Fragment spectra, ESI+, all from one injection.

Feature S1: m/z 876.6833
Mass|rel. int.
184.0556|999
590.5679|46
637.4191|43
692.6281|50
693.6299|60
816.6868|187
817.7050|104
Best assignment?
Ion formula probably C52H95NO7P+. A better scan would help confirm this. Some main peaks are unassigned, so the spectrum may be mixed. Eluted at 23.2 min.

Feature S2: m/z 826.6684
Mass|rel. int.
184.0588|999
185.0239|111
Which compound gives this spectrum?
Ion formula probably C48H93NO7P+. Eluted at 23.1 min.

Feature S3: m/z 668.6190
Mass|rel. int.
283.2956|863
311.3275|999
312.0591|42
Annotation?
Ion formula probably C41H82NO5+. A better scan would help confirm this. Some main peaks are unassigned, so the spectrum may be mixed. Eluted at 23.5 min.

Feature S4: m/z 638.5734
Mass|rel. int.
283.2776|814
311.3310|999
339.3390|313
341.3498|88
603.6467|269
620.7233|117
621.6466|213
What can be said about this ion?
Ion formula probably C39H76NO5+. Some main peaks are unassigned, so the spectrum may be mixed. Eluted at 23.5 min.

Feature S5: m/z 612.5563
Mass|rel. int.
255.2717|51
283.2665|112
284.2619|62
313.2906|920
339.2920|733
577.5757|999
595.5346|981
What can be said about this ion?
Ion formula probably C37H74NO5+. A better scan would help confirm this. Eluted at 23.3 min.

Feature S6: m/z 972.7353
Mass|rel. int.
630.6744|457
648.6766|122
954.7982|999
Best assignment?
Ion formula probably C54H102NO13+. A better scan would help confirm this. Some main peaks are unassigned, so the spectrum may be mixed. Eluted at 23.0 min.

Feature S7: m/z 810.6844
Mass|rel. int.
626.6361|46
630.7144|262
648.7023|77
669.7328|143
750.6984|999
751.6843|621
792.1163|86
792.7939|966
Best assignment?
C48H92NO8+; most likely C48H91NO8 as [M+H]+. No structure assigned. A better scan would help confirm this. Eluted at 23.5 min.
Annotated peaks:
- 648.7023 C44H90NO+
- 751.6843 C47H91O6+ (loss of CHNO2)

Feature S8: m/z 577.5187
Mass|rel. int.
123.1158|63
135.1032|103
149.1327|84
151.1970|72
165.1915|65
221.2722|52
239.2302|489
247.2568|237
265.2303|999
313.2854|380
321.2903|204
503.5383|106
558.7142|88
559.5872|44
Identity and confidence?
Ion formula probably C37H69O4+. A better scan would help confirm this. Eluted at 23.3 min.

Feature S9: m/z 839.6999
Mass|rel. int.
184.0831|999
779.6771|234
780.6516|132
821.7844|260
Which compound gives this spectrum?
The ion is C49H96N2O6P+. A better scan would help confirm this. Eluted at 23.3 min.

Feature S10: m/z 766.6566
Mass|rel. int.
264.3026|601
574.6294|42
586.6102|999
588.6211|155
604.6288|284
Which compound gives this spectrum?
The ion is C46H88NO7+. A better scan would help confirm this. Eluted at 23.5 min.

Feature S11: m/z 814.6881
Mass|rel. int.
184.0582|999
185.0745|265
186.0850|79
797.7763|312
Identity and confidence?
Ion formula probably C47H94N2O6P+. The selected precursor is its M+1 isotope peak. Eluted at 23.4 min.

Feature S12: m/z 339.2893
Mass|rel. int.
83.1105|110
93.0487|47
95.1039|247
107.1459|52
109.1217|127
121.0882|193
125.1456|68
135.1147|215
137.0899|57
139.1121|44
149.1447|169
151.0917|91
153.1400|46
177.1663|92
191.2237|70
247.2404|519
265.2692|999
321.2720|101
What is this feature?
The ion is C21H39O3+. A better scan would help confirm this. Some main peaks are unassigned, so the spectrum may be mixed. Eluted at 23.4 min.

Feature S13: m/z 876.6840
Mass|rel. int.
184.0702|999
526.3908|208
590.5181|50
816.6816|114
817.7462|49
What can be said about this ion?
Ion formula probably C52H95NO7P+. Eluted at 23.7 min.

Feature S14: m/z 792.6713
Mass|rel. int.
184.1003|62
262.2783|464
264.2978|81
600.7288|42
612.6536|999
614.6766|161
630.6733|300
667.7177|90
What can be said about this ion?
Ion formula probably C48H90NO7+. A better scan would help confirm this. Eluted at 23.7 min.

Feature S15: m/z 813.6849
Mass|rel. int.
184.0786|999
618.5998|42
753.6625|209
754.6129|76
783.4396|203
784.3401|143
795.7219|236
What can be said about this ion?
The ion is C47H94N2O6P+. Some main peaks are unassigned, so the spectrum may be mixed. Eluted at 23.7 min.

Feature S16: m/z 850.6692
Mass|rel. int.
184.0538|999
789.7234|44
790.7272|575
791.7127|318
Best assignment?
Ion formula probably C50H93NO7P+. A better scan would help confirm this. Eluted at 23.1 min.

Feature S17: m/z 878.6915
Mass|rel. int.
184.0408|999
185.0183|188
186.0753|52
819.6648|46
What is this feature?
Ion formula probably C52H95NO7P+. The selected precursor is its M+2 isotope peak. Eluted at 23.1 min.

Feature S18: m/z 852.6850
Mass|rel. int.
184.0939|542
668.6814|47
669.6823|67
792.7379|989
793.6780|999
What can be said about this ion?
Ion formula probably C50H95NO7P+. A better scan would help confirm this. Eluted at 23.3 min.

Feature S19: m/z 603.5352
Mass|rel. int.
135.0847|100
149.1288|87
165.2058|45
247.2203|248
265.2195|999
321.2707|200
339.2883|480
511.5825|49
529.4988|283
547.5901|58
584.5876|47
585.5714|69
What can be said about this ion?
Ion formula probably C39H71O4+. Eluted at 23.4 min.

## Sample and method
Organism: Homo sapiens
MS platform: LTQ Velos ETD
Study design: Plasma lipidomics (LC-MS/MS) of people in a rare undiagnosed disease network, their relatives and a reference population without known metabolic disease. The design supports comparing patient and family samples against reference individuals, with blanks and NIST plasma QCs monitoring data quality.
This injection: clinical group: reference population, no known metabolic disease; material: blood plasma; method: LC-MS/MS lipidomics positive mode
Title: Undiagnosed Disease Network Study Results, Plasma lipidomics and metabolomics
